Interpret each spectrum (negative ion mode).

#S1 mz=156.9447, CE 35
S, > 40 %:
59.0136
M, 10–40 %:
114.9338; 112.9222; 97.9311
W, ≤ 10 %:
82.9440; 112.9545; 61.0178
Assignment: Reads as nickel adduct ion (NiC5H2NNa-). Estimated probability 0.86. The spectrum may be mixed. Retention 208 s.

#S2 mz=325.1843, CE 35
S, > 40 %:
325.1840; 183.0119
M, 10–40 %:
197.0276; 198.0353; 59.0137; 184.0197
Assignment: [M-H]- of C18H30O3S; a weak lead is 4-dodecan-6-ylbenzenesulfonic acid, CCCCCCC(CCCCC)c1ccc(S(=O)(=O)O)cc1 or something close to it. Estimated probability 0.52. Retention 209 s.
Ranked candidates for C18H30O3S [M-H]-: 4-dodecan-3-ylbenzenesulfonic acid, CCCCCCCCCC(CC)c1ccc(S(=O)(=O)O)cc1 0.30; 4-dodecan-2-ylbenzenesulfonic acid, CCCCCCCCCCC(C)c1ccc(S(=O)(=O)O)cc1 0.09; 4-dodecan-6-ylbenzenesulfonic acid, CCCCCCC(CCCCC)c1ccc(S(=O)(=O)O)cc1 0.03; 4-(4,6,8-trimethylnonan-3-yl)benzenesulfonic acid, CCC(c1ccc(S(=O)(=O)O)cc1)C(C)CC(C)CC(C)C 0.03; other 0.55

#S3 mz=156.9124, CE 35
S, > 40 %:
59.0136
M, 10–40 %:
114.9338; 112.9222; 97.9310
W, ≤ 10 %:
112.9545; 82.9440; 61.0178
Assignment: Precursor loses CO2 to 112.9222. No formula scored well. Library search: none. The spectrum may be mixed. Retention 212 s.

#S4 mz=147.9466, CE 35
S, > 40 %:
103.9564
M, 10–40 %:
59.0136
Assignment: Reads as inorganic or metal-containing ion. This scan alone may not settle the call. Estimated probability 0.78. Retention 231 s.

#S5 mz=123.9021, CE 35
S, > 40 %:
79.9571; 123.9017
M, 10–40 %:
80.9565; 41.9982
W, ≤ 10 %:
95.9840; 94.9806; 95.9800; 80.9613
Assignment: Reads as inorganic or metal-containing ion. Estimated probability 0.80. Retention 239 s.

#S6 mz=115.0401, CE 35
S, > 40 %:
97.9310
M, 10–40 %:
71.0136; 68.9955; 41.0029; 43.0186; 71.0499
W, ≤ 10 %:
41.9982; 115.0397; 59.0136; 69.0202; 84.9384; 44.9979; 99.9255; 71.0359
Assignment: Composition C5H7O3-; not identified further. The spectrum may be mixed. Retention 248 s.

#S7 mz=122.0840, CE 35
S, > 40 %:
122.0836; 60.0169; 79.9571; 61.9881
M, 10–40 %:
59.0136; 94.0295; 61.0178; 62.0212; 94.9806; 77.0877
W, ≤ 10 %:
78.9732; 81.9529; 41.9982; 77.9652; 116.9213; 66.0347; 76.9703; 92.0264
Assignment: By mass alone: 66.0347 C4H4N-. No formula scored well. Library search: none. Retention 263 s.

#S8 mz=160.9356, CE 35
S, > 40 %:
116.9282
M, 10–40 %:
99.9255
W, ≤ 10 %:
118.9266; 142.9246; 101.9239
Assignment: Reads as inorganic or metal-containing ion. Estimated probability 0.80. Retention 268 s.

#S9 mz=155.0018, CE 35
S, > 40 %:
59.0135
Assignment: Tentatively Methanesulfonic acid, CS(=O)(=O)O (CH4O3S, [M+CH3COO]-). This ion alone may not settle the call. Estimated probability 0.57. Retention 274 s.

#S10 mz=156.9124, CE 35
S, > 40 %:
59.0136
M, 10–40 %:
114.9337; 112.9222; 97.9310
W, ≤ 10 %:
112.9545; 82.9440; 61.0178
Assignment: No formula scored well. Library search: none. The spectrum may be mixed. Retention 276 s.

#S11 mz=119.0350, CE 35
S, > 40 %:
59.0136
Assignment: Precursor loses C2H4O2 to 59.0136. Composition C4H7O4-; not identified further. This ion alone may not settle the call. Estimated probability 0.98. The spectrum may be mixed. Retention 282 s.

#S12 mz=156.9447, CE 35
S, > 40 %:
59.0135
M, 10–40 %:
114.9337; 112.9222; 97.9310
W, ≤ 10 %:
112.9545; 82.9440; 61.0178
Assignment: Reads as nickel adduct ion (NiC5H2NNa-). Estimated probability 0.86. The spectrum may be mixed. Retention 284 s.

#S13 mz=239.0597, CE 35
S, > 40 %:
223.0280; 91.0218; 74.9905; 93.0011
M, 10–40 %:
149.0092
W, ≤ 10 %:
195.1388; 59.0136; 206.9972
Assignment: Precursor loses C6H10O4 to 93.0011. By mass alone: 59.0136 C2H3O2-. Formula candidates: C8H15O6S- (score 0.88, explains 79%). The first would be C8H16O6S as [M-H]-. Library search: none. Retention 339 s.

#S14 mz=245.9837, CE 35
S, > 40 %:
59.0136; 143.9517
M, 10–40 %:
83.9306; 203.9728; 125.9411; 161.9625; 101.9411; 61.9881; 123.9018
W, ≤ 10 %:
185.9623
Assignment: Reads as inorganic or metal-containing ion. Estimated probability 0.80. Retention 341 s.

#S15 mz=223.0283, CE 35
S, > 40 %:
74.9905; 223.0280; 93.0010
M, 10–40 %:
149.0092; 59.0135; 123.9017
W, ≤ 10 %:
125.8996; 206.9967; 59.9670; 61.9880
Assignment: By mass alone: 59.0135 C2H3O2-. Formula candidates: C7H11O6S- (score 0.88, explains 64%). The first would be C7H12O6S as [M-H]-. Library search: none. Retention 345 s.

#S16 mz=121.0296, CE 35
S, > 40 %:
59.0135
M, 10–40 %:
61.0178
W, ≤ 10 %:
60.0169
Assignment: No formula scored well. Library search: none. Retention 352 s.

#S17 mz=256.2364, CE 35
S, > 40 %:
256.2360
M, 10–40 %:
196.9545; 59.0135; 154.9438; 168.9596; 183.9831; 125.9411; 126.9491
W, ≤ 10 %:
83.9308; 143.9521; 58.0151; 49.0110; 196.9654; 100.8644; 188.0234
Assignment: Composition C16H31O2-; not identified further. What was isolated is the M+1 isotope of that ion. The spectrum may be mixed. Retention 386 s.

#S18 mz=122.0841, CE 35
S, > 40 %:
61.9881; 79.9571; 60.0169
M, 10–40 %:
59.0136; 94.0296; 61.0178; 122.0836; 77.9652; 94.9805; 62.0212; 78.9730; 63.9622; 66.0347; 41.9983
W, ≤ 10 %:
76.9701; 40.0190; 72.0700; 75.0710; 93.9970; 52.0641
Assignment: By mass alone: 66.0347 C4H4N-. No formula scored well. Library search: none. Retention 393 s.

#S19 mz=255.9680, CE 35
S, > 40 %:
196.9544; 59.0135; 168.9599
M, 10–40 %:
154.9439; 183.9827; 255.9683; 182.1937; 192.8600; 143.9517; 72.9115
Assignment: Reads as inorganic or metal-containing ion. Estimated probability 0.80. The spectrum may be mixed. Retention 395 s.

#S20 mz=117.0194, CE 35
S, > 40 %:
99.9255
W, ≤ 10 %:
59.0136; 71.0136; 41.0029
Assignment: Composition C4H5O4-; not identified further. Much of the strong signal is not assigned to this ion. The spectrum may be mixed. Retention 401 s.

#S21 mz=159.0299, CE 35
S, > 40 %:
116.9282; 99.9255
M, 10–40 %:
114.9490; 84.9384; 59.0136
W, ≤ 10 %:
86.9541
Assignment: Composition C6H7O5-; not identified further. Much of the strong signal is not assigned to this ion. The spectrum may be mixed. Retention 401 s.

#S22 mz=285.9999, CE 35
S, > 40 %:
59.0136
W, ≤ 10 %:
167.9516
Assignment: By mass alone: 59.0136 C2H3O2-. Formula candidates: C5H10N3O7P2- (score 0.20, explains 79%); C6H10ClN3O6P- (score 0.09, explains 79%). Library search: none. Retention 405 s.

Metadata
Organism: Homo sapiens
Acquired on: Thermo Orbitrap Fusion Lumos Tribrid
Preparation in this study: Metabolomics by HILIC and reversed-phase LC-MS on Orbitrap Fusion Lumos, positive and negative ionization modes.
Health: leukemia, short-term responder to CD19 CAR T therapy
Material: CAR-T cells
Method: HILIC negative mode
Treatment: untreated control
Sample metadata: outcome: Short term responders
Study: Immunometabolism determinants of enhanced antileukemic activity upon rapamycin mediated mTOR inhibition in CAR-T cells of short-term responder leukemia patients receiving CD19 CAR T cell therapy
